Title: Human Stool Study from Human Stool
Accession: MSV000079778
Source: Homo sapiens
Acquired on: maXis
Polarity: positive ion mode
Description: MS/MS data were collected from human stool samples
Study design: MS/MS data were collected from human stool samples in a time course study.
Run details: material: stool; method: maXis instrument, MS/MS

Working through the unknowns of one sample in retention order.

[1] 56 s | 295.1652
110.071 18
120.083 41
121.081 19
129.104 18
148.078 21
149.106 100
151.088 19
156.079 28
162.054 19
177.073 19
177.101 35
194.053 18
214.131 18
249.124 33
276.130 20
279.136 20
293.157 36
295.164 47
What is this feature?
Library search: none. Formula: undetermined. Neutral losses: C2H6O to 249.124, C6H10O4 to 149.106. Low-mass fragments fit 129.104 C6H13N2O+.

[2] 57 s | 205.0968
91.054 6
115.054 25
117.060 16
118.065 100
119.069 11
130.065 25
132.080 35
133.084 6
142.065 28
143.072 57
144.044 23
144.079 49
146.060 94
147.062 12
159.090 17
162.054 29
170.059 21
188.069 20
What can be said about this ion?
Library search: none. Formula: undetermined. Neutral losses: NH3 to 188.069, H2O + NH3 to 170.059, CH2O2 to 159.090, C2H5NO2 to 130.065. Low-mass fragments fit 118.065 C8H8N+, 115.054 C9H7+, 91.054 C7H7+.

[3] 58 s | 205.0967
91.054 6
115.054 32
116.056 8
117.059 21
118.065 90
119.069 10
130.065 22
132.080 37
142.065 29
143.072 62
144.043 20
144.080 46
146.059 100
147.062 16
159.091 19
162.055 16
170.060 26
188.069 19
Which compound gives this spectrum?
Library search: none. Formula: undetermined. Neutral losses: NH3 to 188.069, H2O + NH3 to 170.060, CH2O2 to 159.091, C2H5NO2 to 130.065. Low-mass fragments fit 118.065 C8H8N+, 91.054 C7H7+.

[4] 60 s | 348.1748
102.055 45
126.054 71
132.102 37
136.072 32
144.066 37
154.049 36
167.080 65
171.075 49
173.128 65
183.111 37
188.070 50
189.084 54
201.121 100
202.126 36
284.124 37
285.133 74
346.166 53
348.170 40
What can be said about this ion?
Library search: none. Formula: undetermined. Low-mass fragments fit 144.066 C6H10NO3+, 102.055 C4H8NO2+.

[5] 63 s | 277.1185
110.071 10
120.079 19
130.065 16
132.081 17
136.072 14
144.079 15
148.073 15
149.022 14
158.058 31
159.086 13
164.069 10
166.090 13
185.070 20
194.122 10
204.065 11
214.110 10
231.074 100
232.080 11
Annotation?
Tentative composition C12H18N2NaO4+.
Peaks:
- m/z 120.079 C6H11NNa+
- m/z 130.065 C9H8N+
- m/z 132.081 C9H10N+
- m/z 144.079 C8H11NNa+
- m/z 149.022 C6H6NaO3+
- m/z 158.058 C8H9NNaO+
- m/z 164.069 C7H11NNaO2+
- m/z 185.070 C9H10N2NaO+
- m/z 204.065 C9H11NNaO3+
- m/z 231.074 C10H12N2NaO3+

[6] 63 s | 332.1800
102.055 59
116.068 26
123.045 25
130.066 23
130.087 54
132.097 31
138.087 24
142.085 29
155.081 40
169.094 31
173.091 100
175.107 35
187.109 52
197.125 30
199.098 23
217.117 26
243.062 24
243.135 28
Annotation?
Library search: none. Formula: undetermined. Low-mass fragments fit 130.066 C9H8N+, 123.045 C7H7O2+, 102.055 C4H8NO2+.

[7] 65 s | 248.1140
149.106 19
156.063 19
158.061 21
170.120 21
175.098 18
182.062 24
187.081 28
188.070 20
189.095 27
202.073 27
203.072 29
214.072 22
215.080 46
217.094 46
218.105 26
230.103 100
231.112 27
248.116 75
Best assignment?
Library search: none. Formula: undetermined. Neutral losses: H2O to 230.103.

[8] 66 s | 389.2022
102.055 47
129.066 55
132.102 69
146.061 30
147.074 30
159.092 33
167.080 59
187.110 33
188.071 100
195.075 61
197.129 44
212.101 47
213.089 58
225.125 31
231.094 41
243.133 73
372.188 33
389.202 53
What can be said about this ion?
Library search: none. Formula: undetermined. Low-mass fragments fit 159.092 C10H11N2+, 129.066 C5H9N2O2+, 102.055 C4H8NO2+.

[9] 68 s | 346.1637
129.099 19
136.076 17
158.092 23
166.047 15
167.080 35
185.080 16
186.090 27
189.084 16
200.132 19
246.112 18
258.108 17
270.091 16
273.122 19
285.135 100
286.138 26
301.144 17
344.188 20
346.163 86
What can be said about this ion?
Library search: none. Formula: undetermined.

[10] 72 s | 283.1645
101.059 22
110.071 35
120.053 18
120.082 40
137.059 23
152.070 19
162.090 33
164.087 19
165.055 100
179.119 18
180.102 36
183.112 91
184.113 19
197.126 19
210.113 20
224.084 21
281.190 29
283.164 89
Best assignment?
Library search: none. Formula: undetermined. Low-mass fragments fit 120.082 C8H10N+, 110.071 C5H8N3+.

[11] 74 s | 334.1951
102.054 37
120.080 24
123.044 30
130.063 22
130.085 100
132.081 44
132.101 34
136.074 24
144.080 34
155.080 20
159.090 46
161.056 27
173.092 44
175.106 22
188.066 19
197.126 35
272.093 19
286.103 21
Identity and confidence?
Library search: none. Formula: undetermined. Low-mass fragments fit 132.081 C9H10N+.

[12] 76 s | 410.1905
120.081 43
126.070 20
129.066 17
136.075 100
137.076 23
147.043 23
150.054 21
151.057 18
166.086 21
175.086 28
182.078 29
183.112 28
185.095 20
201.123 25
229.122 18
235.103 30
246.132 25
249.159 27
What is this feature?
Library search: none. Formula: undetermined. Low-mass fragments fit 129.066 C5H9N2O2+, 120.081 C8H10N+.

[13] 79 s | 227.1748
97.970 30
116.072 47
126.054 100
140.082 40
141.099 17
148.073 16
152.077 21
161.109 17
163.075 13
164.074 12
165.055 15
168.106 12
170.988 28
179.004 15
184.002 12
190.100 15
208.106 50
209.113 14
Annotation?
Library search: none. Formula: undetermined. Low-mass fragments fit 116.072 C5H10NO2+.

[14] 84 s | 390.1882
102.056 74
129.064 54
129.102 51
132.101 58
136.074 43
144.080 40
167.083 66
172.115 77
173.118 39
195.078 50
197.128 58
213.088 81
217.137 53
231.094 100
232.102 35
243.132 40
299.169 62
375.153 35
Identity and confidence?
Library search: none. Formula: undetermined. Low-mass fragments fit 102.056 C4H8NO2+.

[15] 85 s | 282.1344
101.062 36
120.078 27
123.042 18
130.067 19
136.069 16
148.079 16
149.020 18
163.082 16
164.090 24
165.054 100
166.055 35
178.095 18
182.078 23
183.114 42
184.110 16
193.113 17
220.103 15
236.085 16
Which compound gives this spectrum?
Tentative composition C14H20NO5+. A better scan would help confirm this. Some main peaks are unassigned, so the spectrum may be mixed.
